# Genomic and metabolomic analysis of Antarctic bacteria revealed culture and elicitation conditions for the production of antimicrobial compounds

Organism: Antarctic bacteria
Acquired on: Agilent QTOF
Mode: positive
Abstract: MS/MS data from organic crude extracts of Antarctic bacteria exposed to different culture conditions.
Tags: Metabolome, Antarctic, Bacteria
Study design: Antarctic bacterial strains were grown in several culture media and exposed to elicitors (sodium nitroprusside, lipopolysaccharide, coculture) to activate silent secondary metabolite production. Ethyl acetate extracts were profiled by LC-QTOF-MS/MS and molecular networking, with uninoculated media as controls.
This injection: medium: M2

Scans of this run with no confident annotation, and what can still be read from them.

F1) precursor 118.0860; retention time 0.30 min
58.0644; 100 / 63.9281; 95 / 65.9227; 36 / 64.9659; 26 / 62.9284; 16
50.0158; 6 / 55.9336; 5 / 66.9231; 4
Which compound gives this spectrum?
The ion is C5H12NO2+. This scan alone may not settle the call. Some main peaks are unassigned, so the spectrum may be mixed.

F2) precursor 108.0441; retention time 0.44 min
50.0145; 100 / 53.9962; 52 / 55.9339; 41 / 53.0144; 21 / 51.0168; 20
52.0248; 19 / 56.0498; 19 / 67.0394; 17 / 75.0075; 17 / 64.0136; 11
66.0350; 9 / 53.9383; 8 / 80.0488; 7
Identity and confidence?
The ion is C6H6NO+. This scan alone may not settle the call.

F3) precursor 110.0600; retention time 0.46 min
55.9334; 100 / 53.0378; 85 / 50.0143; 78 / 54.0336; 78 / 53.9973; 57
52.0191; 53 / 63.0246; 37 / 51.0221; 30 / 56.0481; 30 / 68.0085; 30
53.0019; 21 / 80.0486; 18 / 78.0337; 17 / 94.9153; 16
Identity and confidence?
Ion C6H8NO+, likely [M+H]+ of C6H7NO; structure open.
Peaks:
  51.0221: C4H3+ loss of C2H5NO
  52.0191: C3H2N+ loss of C3H6O
  53.0019: C3HO+ loss of C3H7N
  53.0378: C4H5+ loss of C2H3NO
  53.9973: C2NO+ loss of C4H8
  54.0336: C3H4N+ loss of C3H4O
  56.0481: C3H6N+ loss of C3H2O
  78.0337: C5H4N+ loss of CH4O
  80.0486: C5H6N+ loss of CH2O

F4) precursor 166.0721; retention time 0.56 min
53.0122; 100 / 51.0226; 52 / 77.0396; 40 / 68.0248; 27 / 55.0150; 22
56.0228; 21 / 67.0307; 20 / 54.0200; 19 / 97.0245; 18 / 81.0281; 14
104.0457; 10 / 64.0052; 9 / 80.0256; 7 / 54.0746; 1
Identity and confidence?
Tentative composition C6H8N5O+. This scan alone may not settle the call.
Peaks:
  53.0122: C2HN2+ loss of C4H7N3O

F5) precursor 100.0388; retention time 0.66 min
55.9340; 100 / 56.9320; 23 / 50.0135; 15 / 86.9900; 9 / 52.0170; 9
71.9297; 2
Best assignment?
The ion is C4H6NO2+. This scan alone may not settle the call. Some main peaks are unassigned, so the spectrum may be mixed.

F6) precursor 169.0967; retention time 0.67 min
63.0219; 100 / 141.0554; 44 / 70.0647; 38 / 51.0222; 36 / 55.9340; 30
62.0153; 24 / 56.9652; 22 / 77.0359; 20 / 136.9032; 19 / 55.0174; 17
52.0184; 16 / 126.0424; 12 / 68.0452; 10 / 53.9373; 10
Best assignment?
Tentative composition C8H13N2O2+.
Peaks:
  51.0222: C4H3+ loss of C4H10N2O2
  52.0184: C3H2N+ loss of C5H11NO2
  55.0174: C3H3O+ loss of C5H10N2O
  63.0219: C5H3+ loss of C3H10N2O2
  70.0647: C4H8N+ loss of C4H5NO2

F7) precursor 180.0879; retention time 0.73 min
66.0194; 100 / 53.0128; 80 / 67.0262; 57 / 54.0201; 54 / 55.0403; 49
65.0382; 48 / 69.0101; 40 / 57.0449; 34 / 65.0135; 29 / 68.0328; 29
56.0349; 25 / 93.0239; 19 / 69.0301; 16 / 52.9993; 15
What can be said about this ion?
Ion C7H10N5O+, likely [M+H]+ of C7H9N5O; structure open.
Peaks:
  53.0128: C2HN2+ loss of C5H9N3O
  57.0449: C2H5N2+ loss of C5H5N3O
  65.0135: C3HN2+ loss of C4H9N3O

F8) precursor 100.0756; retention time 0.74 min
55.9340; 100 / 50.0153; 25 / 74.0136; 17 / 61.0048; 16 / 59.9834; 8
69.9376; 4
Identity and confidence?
Tentative composition C5H10NO+. Some main peaks are unassigned, so the spectrum may be mixed.

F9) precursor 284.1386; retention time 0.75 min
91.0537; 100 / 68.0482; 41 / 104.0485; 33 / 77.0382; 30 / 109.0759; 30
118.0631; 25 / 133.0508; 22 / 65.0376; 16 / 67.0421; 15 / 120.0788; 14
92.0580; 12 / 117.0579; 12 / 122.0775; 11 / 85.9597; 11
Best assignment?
Ion C16H18N3O2+, likely [M+H]+ of C16H17N3O2; structure open.
Peaks:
  65.0376: C5H5+
  68.0482: C4H6N+
  77.0382: C6H5+
  91.0537: C7H7+ loss of C9H11N3O2
  104.0485: C7H6N+ loss of C9H12N2O2
  109.0759: C6H9N2+ loss of C10H9NO2
  118.0631: C8H8N+ loss of C8H10N2O2
  120.0788: C8H10N+ loss of C8H8N2O2

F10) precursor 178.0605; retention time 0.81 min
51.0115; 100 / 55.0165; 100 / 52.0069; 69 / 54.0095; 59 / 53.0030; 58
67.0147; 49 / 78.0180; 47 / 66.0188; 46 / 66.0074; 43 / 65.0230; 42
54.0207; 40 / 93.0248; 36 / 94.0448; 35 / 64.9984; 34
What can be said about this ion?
Tentative composition C8H8N3O2+. This scan alone may not settle the call.
Peaks:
  53.0030: C3HO+ loss of C5H7N3O

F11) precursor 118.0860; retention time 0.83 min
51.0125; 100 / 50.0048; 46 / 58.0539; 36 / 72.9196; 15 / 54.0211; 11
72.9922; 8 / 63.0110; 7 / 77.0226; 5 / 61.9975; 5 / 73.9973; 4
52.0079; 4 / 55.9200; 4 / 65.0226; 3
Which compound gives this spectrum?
The ion is C5H12NO2+. This scan alone may not settle the call. Some main peaks are unassigned, so the spectrum may be mixed.

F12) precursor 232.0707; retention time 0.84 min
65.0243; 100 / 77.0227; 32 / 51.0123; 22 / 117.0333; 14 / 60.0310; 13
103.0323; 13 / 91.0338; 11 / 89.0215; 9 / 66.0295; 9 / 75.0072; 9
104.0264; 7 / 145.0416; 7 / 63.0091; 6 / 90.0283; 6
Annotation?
Formula candidates: C11H10N3O3+ (score 0.67, explains 57%). The first would be C11H9N3O3 as [M+H]+. If C11H10N3O3+: assigned ions: 117.0333 C8H5O+, 77.0227 C2H5O3+, 75.0072 C2H3O3+, 65.0243 CH5O3+, 63.0091 CH3O3+.

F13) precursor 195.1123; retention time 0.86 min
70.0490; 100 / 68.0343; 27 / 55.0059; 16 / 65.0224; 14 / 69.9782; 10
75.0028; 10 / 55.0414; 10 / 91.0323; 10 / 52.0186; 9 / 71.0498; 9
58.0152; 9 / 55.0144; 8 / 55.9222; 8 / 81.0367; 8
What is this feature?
Tentative composition C10H15N2O2+. This scan alone may not settle the call. Some main peaks are unassigned, so the spectrum may be mixed.

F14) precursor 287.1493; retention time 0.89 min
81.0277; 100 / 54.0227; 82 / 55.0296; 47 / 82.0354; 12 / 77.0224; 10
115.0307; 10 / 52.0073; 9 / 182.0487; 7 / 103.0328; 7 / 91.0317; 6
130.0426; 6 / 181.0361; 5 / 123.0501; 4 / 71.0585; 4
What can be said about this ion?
Fragments with one fitting formula: 77.0224 C2H5O3+, 55.0296 C2H3N2+.

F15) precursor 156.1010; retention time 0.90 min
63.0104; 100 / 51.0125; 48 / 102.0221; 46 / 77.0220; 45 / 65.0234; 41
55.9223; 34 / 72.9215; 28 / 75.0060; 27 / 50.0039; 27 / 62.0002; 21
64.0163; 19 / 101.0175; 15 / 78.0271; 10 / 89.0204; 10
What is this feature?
Tentative composition C8H14NO2+. Some main peaks are unassigned, so the spectrum may be mixed.

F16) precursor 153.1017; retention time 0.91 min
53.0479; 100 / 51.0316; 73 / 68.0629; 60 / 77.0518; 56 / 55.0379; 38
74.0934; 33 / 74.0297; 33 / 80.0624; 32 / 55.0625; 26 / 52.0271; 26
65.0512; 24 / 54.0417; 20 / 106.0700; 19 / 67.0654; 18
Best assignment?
Tentative composition C8H13N2O+. This scan alone may not settle the call. Some main peaks are unassigned, so the spectrum may be mixed.

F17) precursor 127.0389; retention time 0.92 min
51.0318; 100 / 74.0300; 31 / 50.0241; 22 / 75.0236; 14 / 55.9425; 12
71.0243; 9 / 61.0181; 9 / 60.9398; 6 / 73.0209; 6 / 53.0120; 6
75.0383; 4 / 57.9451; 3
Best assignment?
Tentative composition C6H7O3+. This scan alone may not settle the call. Some main peaks are unassigned, so the spectrum may be mixed.

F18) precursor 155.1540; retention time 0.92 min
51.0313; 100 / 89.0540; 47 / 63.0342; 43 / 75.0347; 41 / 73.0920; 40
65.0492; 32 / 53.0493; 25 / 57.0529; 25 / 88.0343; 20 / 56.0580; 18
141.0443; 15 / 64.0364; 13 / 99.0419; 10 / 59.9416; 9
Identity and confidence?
The ion is C9H19N2+. This scan alone may not settle the call. Some main peaks are unassigned, so the spectrum may be mixed.

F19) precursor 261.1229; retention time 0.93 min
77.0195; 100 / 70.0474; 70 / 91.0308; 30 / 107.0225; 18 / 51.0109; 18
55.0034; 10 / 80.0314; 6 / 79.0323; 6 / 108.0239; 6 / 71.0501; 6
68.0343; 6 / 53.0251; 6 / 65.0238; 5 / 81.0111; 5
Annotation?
The ion is C14H17N2O3+. This scan alone may not settle the call. Some main peaks are unassigned, so the spectrum may be mixed.

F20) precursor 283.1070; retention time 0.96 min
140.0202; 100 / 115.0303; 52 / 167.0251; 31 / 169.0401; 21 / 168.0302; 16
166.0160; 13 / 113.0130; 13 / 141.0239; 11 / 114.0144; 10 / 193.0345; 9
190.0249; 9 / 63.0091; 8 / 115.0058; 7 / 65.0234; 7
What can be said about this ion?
Ion C16H15N2O3+, likely [M+H]+ of C16H14N2O3; structure open. Likely class: Harmala alkaloids. This scan alone may not settle the call.
Peaks:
  63.0091: CH3O3+
  65.0234: CH5O3+

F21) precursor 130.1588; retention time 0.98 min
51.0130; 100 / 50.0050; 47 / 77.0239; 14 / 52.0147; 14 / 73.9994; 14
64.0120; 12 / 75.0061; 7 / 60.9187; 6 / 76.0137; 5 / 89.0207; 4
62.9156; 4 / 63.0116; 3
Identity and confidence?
Tentative composition C8H20N+. Some main peaks are unassigned, so the spectrum may be mixed.

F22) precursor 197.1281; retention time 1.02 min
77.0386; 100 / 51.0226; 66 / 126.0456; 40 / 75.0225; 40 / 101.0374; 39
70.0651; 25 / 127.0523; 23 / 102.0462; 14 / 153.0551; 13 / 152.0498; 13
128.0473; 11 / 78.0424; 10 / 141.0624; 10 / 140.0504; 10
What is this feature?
Ion C10H17N2O2+, likely [M+H]+ of C10H16N2O2; structure open.
Peaks:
  51.0226: C4H3+ loss of C6H14N2O2
  70.0651: C4H8N+ loss of C6H9NO2
  77.0386: C6H5+ loss of C4H12N2O2
  101.0374: C8H5+ loss of C2H12N2O2

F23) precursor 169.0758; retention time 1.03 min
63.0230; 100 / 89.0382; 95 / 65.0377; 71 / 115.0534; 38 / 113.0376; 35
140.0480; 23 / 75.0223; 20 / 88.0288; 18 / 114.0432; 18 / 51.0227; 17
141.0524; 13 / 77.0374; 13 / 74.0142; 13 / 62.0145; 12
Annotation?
Tentatively Norharman, c1ccc2c(c1)[nH]c1cnccc12 (C11H8N2, [M+H]+).
Peaks:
  51.0227: C4H3+ loss of C7H6N2
  63.0230: C5H3+ loss of C6H6N2
  65.0377: C5H5+ loss of C6H4N2
  77.0374: C6H5+ loss of C5H4N2
  89.0382: C7H5+ loss of C4H4N2
  113.0376: C9H5+ loss of C2H4N2
  115.0534: C9H7+ loss of C2H2N2
  140.0480: C10H6N+ loss of CH3N
Candidates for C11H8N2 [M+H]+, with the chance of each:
  Norharman, c1ccc2c(c1)[nH]c1cnccc12, p=0.53
  C1=Cc2c[nH]c3cccc(c23)C=N1, p=0.04
  something else, p=0.43

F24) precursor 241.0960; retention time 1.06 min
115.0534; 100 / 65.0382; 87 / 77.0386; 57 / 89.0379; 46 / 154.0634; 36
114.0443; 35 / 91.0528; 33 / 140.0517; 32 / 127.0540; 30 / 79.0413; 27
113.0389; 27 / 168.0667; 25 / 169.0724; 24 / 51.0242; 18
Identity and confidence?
Tentative composition C14H13N2O2+.
Peaks:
  51.0242: C4H3+ loss of C10H10N2O2
  65.0382: C5H5+ loss of C9H8N2O2
  77.0386: C6H5+ loss of C8H8N2O2
  89.0379: C7H5+ loss of C7H8N2O2
  91.0528: C7H7+ loss of C7H6N2O2
  113.0389: C9H5+ loss of C5H8N2O2
  115.0534: C9H7+ loss of C5H6N2O2
  127.0540: C10H7+ loss of C4H6N2O2
  154.0634: C11H8N+ loss of C3H5NO2

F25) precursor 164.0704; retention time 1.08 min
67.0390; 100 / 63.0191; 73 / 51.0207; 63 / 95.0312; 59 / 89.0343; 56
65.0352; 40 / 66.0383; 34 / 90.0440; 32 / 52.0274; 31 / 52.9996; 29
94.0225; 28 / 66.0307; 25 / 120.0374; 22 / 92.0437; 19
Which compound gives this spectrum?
The ion is C9H10NO2+. This scan alone may not settle the call. Some main peaks are unassigned, so the spectrum may be mixed.

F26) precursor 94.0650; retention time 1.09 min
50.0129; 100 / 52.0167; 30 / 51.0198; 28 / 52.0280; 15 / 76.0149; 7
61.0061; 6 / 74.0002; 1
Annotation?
The ion is C6H8N+. This scan alone may not settle the call. Some main peaks are unassigned, so the spectrum may be mixed.

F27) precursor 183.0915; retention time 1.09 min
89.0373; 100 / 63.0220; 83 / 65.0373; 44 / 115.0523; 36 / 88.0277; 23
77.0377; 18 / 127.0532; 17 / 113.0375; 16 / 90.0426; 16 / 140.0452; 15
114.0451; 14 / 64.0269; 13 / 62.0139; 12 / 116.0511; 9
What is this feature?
Tentatively Harman, Cc1nccc2c1[nH]c1ccccc12 (C12H10N2, [M+H]+).
Peaks:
  63.0220: C5H3+ loss of C7H8N2
  65.0373: C5H5+ loss of C7H6N2
  77.0377: C6H5+ loss of C6H6N2
  89.0373: C7H5+ loss of C5H6N2
  113.0375: C9H5+ loss of C3H6N2
  115.0523: C9H7+ loss of C3H4N2
  127.0532: C10H7+ loss of C2H4N2
Candidates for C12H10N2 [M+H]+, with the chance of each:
  Harman, Cc1nccc2c1[nH]c1ccccc12, p=0.53
  Marinoquinoline A, Cc1nc2ccccc2c2cc[nH]c12, p=0.03
  something else, p=0.44

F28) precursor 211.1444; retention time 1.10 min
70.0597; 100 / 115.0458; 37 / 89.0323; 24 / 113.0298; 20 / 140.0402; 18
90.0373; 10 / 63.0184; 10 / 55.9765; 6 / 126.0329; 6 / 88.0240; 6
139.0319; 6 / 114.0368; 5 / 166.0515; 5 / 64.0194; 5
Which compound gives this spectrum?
Tentative composition C11H19N2O2+. This scan alone may not settle the call. Some main peaks are unassigned, so the spectrum may be mixed.

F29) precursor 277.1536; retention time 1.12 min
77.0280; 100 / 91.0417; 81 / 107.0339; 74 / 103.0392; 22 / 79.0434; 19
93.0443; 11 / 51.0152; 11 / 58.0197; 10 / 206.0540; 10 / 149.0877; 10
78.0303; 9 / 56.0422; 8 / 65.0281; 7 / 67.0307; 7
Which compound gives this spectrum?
The ion is C15H21N2O3+. This scan alone may not settle the call. Some main peaks are unassigned, so the spectrum may be mixed.
